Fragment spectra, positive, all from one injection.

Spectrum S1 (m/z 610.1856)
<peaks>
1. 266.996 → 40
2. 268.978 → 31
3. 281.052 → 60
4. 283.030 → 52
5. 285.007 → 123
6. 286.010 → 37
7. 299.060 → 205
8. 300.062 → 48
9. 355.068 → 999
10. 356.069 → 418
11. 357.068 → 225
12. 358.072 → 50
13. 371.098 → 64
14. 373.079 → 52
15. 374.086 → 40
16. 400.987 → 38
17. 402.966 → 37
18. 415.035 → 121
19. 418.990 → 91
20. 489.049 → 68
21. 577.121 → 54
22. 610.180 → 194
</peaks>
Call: Likely siloxane background ion. (p = 0.95). Elutes at 28.7 min.

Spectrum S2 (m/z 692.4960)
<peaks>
1. 107.084 → 45 "C8H11+"
2. 121.066 → 72 "C8H9O+"
3. 280.219 → 33
4. 299.265 → 157
5. 300.267 → 54
6. 305.240 → 72
7. 349.272 → 59 "C22H37O3+"
8. 364.278 → 56
9. 423.308 → 45
10. 523.453 → 32
11. 535.314 → 51 "C26H47O11+ (C10H23N lost)"
12. 536.318 → 42
13. 550.453 → 34
14. 551.497 → 156 "C35H67O4+ (CH3NO7 lost)"
15. 552.505 → 46
16. 559.446 → 42
17. 657.454 → 37 "C36H65O10+ (H2O + NH3 lost)"
18. 659.463 → 48
19. 675.462 → 309 "C36H67O11+ (NH3 lost)"
20. 676.459 → 131 "C35H66NO11+ (CH4 lost)"
21. 677.497 → 50
22. 692.494 → 999 "C36H70NO11+ (precursor)"
</peaks>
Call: Best ion formula, uncertain: C36H70NO11+. A better scan would help confirm this. (p = 0.73). Elutes at 26.5 min.

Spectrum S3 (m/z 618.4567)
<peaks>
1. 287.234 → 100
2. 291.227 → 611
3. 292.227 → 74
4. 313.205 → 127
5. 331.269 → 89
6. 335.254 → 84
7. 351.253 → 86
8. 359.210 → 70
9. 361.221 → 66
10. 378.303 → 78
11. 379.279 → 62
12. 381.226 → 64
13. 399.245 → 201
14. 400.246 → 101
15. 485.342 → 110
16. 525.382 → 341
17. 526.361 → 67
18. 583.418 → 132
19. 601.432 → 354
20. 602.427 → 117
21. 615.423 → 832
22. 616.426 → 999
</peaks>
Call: Best ion formula, uncertain: C33H64NO9+. A better scan would help confirm this. Elutes at 27.8 min.

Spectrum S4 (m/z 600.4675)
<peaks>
1. 133.084 → 49 "C6H13O3+"
2. 301.272 → 145 "C18H37O3+"
3. 302.275 → 33
4. 303.287 → 26
5. 309.190 → 35
6. 327.197 → 21
7. 353.222 → 30
8. 371.212 → 55
9. 415.250 → 286 "C18H39O10+ (C12H27N lost)"
10. 416.261 → 72
11. 425.210 → 21
12. 451.388 → 24
13. 464.373 → 22
14. 495.387 → 40 "C26H55O8+ (C4H11NO2 lost)"
15. 539.405 → 60
16. 540.421 → 21
17. 583.438 → 999 "C30H63O10+ (NH3 lost)"
18. 584.443 → 322
19. 585.431 → 39
20. 587.403 → 24
21. 600.462 → 785 "C30H66NO10+ (precursor)"
</peaks>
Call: [M+NH4]+ of C30H62O10; a weak lead is Polidocanol, CCCCCCCCCCCCOCCOCCOCCOCCOCCOCCOCCOCCOCCO or something close to it. A better scan would help confirm this. (p = 0.65). Elutes at 27.0 min.
Candidates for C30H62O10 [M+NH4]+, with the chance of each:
0.65 Polidocanol, CCCCCCCCCCCCOCCOCCOCCOCCOCCOCCOCCOCCOCCO
0.35 other

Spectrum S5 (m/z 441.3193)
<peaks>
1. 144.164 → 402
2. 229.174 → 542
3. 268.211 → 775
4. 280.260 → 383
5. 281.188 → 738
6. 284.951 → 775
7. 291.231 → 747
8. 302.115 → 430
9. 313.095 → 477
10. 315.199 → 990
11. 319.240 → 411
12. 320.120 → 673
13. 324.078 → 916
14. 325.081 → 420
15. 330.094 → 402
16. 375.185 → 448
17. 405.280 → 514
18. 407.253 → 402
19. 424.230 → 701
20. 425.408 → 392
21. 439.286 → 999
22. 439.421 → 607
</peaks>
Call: Best ion formula, uncertain: C25H45O6+. Another ion of the same compound would help confirm this. Some main peaks are unassigned, so the spectrum may be mixed. Elutes at 26.0 min.

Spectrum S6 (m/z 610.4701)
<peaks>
1. 107.086 → 52 "C8H11+"
2. 281.051 → 56
3. 285.012 → 80
4. 299.061 → 162
5. 300.061 → 60
6. 355.069 → 860
7. 355.263 → 170
8. 356.069 → 340
9. 357.067 → 157
10. 358.066 → 63
11. 371.095 → 60
12. 373.082 → 58
13. 415.034 → 73
14. 521.399 → 212 "C35H53O3+ (H11NO4 lost)"
15. 522.402 → 51
16. 539.407 → 489 "C35H55O4+ (H9NO3 lost)"
17. 540.407 → 174
18. 557.418 → 999 "C35H57O5+ (2 H2O + NH3 lost)"
19. 558.422 → 350
20. 559.421 → 75
21. 575.434 → 135 "C35H59O6+ (H2O + NH3 lost)"
22. 576.432 → 62
</peaks>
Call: Likely formula C35H60O7 ([M+NH4]+, ion C35H64NO7+). (p = 0.76). Elutes at 25.9 min.

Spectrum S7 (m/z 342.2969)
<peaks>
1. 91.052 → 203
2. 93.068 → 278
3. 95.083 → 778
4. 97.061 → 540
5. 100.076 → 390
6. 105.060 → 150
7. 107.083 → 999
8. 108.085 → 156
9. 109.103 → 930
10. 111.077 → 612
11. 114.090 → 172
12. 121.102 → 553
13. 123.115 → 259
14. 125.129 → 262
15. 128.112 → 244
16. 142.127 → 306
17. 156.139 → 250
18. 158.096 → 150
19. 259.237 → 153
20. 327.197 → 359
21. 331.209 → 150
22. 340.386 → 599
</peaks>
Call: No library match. Formula: undetermined. Small ions: 121.102 C9H13+. Elutes at 26.2 min.

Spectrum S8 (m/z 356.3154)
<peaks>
1. 93.067 → 63
2. 95.082 → 174
3. 97.064 → 129 "C6H9O+"
4. 98.102 → 36
5. 100.076 → 108 "C5H10NO+"
6. 103.073 → 94
7. 107.086 → 137 "C8H11+"
8. 111.104 → 61
9. 114.093 → 76
10. 117.082 → 35
11. 120.069 → 63
12. 125.131 → 57 "C9H17+"
13. 135.134 → 56
14. 142.135 → 55
15. 195.923 → 44
16. 254.242 → 392
17. 255.249 → 151
18. 268.261 → 999 "C17H34NO+ (C4H8O2 lost)"
19. 269.260 → 203
20. 282.262 → 35
21. 319.055 → 44
22. 321.273 → 38
</peaks>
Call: Best ion formula, uncertain: C21H42NO3+. (p = 0.76). Elutes at 27.8 min.

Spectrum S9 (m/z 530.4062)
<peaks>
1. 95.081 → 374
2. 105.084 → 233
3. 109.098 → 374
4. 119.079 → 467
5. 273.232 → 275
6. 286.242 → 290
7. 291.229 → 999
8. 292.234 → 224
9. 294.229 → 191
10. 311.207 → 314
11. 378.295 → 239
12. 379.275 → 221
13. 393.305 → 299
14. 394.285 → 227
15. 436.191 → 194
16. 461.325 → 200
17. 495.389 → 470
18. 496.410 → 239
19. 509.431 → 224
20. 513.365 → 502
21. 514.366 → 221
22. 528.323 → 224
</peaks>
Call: Best ion formula, uncertain: C29H56NO7+. A better scan would help confirm this. Elutes at 28.0 min.

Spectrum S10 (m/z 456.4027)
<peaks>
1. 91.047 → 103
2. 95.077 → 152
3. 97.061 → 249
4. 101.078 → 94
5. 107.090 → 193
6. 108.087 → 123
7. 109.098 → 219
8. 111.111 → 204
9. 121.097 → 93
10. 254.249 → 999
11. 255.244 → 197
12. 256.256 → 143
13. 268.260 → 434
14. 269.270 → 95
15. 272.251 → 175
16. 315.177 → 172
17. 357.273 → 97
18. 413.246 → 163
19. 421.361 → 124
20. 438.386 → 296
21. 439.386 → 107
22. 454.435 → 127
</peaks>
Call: Best ion formula, uncertain: C27H54NO4+. Some main peaks are unassigned, so the spectrum may be mixed. Elutes at 28.5 min.

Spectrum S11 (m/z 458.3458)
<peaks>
1. 91.052 → 48 "C7H7+"
2. 103.061 → 33
3. 105.068 → 37
4. 109.116 → 28
5. 121.060 → 39
6. 217.955 → 28
7. 262.956 → 31
8. 271.154 → 39
9. 277.221 → 64
10. 279.189 → 31
11. 291.225 → 155
12. 292.232 → 35
13. 315.178 → 999 "C16H27O6+ (C9H21N lost)"
14. 316.178 → 138
15. 317.167 → 55
16. 329.183 → 42
17. 438.422 → 125
18. 439.071 → 43
19. 439.433 → 77
20. 441.318 → 235 "C25H45O6+ (NH3 lost)"
21. 442.328 → 41
22. 456.324 → 35
</peaks>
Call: Likely formula C25H44O6 ([M+NH4]+, ion C25H48NO6+). (p = 0.87). Elutes at 25.7 min.
Candidates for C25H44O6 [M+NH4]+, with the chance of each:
0.25 CCCCCCC(C)(C)c1ccc(OCCOCCOCCOCCOCCO)cc1
0.11 CCCCCCCCCc1ccc(OCCOCCOCCOCCOCCO)cc1
0.04 CCCCCC(C)(CC)c1ccc(OCCOCCOCCOCCOCCO)cc1
0.60 other

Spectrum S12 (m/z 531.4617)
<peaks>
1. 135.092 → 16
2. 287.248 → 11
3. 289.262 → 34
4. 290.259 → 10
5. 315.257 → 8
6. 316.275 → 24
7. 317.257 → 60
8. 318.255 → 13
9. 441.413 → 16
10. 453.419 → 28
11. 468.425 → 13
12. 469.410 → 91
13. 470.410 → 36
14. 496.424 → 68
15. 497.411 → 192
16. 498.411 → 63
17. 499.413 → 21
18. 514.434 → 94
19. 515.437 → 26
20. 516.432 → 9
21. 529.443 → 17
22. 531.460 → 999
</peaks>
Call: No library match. Formula candidates: C32H59N4O2+ (88% of fragment height). Neutral losses: NH3 to 514.434, H2O + NH3 to 496.424. Elutes at 26.0 min.

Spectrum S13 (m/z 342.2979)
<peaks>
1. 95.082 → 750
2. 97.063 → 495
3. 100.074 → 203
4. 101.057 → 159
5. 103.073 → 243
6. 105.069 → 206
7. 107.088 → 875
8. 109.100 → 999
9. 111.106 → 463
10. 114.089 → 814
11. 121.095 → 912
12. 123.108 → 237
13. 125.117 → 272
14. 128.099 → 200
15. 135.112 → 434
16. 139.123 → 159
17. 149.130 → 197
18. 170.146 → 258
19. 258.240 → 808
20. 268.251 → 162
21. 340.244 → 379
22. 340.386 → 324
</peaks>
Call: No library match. Formula: undetermined. Small ions: 139.123 C8H15N2+, 121.095 C4H13N2O2+. Elutes at 26.3 min.

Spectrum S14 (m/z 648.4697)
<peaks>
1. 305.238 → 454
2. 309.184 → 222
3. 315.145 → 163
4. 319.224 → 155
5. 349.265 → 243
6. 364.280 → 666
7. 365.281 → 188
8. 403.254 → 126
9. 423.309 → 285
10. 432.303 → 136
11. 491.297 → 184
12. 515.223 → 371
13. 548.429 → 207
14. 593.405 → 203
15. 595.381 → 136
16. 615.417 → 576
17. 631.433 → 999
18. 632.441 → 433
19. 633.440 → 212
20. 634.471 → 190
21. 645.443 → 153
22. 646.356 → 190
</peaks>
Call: Best ion formula, uncertain: C34H66NO10+. A better scan would help confirm this. Elutes at 26.4 min.

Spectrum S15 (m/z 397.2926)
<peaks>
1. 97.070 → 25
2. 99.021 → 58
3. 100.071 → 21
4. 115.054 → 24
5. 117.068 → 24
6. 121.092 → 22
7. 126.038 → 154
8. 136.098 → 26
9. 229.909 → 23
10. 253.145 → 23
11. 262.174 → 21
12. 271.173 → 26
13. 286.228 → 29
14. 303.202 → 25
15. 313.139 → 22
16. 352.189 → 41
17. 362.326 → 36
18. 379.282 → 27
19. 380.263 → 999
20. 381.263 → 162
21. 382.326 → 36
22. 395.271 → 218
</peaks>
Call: Best ion formula, uncertain: C23H41O5+. Another ion of the same compound would help confirm this. Elutes at 26.0 min.

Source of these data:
Organism: Bacteria (unidentified marine isolate)
Instrument: micrOTOF-Q II
Study design: Marine bacteria isolates were grown in A1 liquid medium and extracted with ethyl acetate for molecular networking. Isolates are annotated with insecticidal and cytotoxic activity and origin.
Material: bacterial culture extract
Extract: ethyl acetate
Medium: A1 liquid medium
Insecticidal activity class: C
Method: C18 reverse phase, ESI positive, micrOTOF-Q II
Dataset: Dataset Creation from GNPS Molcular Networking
Keywords: Marine, Bacteria
MassIVE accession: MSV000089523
